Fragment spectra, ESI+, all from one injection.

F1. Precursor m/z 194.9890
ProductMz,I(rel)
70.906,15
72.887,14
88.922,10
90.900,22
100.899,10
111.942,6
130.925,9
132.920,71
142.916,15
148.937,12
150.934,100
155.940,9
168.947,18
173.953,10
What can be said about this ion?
Likely inorganic or metal-containing ion. Estimated probability 0.80. RT 83 s.

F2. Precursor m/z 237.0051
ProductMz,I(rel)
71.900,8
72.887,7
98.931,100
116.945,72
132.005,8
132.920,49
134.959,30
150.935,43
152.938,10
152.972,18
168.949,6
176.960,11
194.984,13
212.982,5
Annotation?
Likely inorganic or metal-containing ion. Estimated probability 0.80. RT 102 s.

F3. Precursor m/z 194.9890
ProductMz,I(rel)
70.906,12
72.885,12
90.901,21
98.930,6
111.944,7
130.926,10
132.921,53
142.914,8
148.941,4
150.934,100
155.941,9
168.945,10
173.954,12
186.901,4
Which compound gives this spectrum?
Likely inorganic or metal-containing ion. Estimated probability 0.80. RT 76 s.

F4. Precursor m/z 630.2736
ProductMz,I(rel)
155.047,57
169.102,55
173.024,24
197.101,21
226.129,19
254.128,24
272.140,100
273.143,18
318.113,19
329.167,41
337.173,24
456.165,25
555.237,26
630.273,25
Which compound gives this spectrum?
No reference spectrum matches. No formula scored well. Neutral losses: C2H5NO2 to 555.237. Low-mass fragments fit 169.102 C13H13+. RT 80 s.

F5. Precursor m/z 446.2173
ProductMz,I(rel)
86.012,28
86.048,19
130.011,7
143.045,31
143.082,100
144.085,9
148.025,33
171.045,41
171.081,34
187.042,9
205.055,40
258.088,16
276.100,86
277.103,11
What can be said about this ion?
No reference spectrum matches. No formula scored well. RT 50 s.

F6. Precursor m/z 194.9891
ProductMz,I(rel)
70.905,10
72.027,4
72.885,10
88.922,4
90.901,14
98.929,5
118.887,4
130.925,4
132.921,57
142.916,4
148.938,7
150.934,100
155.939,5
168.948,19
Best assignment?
Likely inorganic or metal-containing ion. Estimated probability 0.80. RT 85 s.

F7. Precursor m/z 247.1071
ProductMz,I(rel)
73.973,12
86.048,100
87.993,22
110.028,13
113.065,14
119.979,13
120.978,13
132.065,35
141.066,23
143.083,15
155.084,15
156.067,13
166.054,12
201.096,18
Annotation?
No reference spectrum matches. Tentative formulas, best first: C13H15N2O3+ 0.18. RT 42 s.

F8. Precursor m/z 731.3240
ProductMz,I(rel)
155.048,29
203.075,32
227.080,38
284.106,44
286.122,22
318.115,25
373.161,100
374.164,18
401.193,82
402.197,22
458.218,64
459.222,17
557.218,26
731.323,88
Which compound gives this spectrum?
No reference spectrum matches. Tentative formulas, best first: C33H51N2O16+ 0.28. RT 136 s.

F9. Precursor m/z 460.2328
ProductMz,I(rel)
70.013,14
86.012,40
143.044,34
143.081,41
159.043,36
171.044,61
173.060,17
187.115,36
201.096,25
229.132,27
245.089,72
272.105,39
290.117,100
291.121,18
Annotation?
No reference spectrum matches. Tentative formulas, best first: C24H31N5NaO3+ 0.09. Low-mass fragments fit 143.044 C5H7N2O3+. RT 112 s.

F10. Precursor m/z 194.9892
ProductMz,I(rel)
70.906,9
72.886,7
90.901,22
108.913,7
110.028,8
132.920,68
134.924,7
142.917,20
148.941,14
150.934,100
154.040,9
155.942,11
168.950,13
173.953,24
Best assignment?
Likely inorganic or metal-containing ion. Estimated probability 0.80. RT 119 s.

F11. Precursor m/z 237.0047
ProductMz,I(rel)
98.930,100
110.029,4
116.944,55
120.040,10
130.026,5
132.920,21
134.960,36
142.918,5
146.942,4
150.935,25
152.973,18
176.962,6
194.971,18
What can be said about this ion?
Likely inorganic or metal-containing ion. Estimated probability 0.80. RT 92 s.

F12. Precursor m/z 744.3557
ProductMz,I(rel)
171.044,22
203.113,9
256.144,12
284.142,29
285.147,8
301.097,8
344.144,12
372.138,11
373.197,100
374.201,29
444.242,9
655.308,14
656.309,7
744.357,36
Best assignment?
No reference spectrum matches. No formula scored well. RT 132 s.

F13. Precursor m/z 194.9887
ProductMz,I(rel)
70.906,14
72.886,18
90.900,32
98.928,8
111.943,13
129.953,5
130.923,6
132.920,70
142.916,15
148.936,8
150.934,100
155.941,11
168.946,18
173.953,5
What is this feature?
Likely inorganic or metal-containing ion. Estimated probability 0.80. RT 72 s.

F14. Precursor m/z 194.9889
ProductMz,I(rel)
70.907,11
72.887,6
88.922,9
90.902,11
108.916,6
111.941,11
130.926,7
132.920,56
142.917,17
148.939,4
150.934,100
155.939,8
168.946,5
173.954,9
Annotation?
Likely inorganic or metal-containing ion. Estimated probability 0.80. RT 82 s.

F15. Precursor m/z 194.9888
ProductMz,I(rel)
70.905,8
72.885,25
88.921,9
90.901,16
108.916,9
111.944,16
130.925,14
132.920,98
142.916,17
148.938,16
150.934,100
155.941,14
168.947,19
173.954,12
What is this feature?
Likely inorganic or metal-containing ion. Estimated probability 0.80. RT 121 s.

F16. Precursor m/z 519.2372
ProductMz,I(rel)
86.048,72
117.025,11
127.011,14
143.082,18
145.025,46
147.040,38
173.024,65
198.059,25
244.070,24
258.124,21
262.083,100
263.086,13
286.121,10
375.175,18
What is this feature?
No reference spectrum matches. Tentative formulas, best first: C26H35N2O9+ 0.10. RT 55 s.

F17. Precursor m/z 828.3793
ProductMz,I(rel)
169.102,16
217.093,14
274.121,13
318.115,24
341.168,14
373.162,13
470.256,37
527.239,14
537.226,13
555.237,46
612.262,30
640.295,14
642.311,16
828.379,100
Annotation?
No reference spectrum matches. No formula scored well. Low-mass fragments fit 169.102 C13H13+. RT 138 s.

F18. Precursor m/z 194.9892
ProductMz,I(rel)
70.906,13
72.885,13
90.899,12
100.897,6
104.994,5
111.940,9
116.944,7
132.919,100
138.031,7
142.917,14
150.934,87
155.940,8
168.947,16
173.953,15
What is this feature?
Likely inorganic or metal-containing ion. Estimated probability 0.80. RT 126 s.

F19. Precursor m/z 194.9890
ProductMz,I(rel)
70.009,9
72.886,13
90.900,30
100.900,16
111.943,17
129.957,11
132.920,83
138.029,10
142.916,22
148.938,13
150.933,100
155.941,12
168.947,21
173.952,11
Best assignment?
Likely inorganic or metal-containing ion. Estimated probability 0.80. RT 67 s.

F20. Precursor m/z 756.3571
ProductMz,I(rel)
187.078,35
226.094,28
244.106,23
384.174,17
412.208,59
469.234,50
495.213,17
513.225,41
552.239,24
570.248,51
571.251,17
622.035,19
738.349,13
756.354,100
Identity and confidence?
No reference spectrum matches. Tentative formulas, best first: C35H54N3O15+ 0.16. Neutral losses: H2O to 738.349. RT 105 s.

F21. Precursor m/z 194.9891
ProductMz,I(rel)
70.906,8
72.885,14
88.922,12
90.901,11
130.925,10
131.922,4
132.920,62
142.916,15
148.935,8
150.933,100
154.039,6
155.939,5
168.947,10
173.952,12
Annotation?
Likely inorganic or metal-containing ion. Estimated probability 0.80. RT 124 s.

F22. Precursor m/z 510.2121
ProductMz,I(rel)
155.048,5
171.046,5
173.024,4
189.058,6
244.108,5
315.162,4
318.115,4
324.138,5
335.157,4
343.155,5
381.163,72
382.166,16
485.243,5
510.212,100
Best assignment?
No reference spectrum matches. Tentative formulas, best first: C20H36N3O10S+ 0.08. RT 72 s.

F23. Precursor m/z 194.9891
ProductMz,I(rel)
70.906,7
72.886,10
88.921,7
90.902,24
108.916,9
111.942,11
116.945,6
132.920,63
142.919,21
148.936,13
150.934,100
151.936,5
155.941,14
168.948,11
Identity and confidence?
Likely inorganic or metal-containing ion. Estimated probability 0.80. RT 89 s.

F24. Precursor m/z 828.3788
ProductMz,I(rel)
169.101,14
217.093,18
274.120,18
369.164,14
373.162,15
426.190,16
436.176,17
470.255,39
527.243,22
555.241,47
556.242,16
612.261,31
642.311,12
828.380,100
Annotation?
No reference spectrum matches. No formula scored well. Low-mass fragments fit 169.101 C13H13+. RT 139 s.

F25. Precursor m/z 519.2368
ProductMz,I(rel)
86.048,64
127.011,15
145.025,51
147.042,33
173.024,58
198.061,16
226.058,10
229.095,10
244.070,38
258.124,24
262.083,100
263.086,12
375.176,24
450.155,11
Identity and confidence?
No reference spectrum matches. Tentative formulas, best first: C26H35N2O9+ 0.13. RT 54 s.

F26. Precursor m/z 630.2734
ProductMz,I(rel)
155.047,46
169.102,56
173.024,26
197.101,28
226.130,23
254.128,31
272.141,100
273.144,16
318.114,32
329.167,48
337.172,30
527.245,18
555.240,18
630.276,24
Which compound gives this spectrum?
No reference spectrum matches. Tentative formulas, best first: C24H44N3O16+ 0.33. Neutral losses: C2H5NO2 to 555.240. Low-mass fragments fit 169.102 C13H13+. RT 78 s.

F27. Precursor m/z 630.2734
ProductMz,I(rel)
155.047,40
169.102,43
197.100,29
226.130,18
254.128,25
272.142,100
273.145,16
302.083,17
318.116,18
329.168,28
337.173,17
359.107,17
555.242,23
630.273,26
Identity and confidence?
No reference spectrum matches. No formula scored well. Neutral losses: C2H5NO2 to 555.242. Low-mass fragments fit 169.102 C13H13+. RT 76 s.

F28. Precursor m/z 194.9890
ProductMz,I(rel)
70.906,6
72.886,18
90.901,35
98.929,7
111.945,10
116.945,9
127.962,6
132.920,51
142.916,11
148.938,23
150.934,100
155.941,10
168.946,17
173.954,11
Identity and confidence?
Likely inorganic or metal-containing ion. Estimated probability 0.80. RT 65 s.

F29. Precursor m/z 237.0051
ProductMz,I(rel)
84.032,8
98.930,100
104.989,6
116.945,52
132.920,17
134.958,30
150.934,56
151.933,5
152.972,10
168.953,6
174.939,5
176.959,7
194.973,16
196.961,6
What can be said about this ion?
Likely inorganic or metal-containing ion. Estimated probability 0.80. RT 99 s.

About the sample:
Instrument: impact HD
Sample metadata: extract: water; medium: DSMZ medium 514; run type: medium control; setting: growth temperature 28 C
Dataset: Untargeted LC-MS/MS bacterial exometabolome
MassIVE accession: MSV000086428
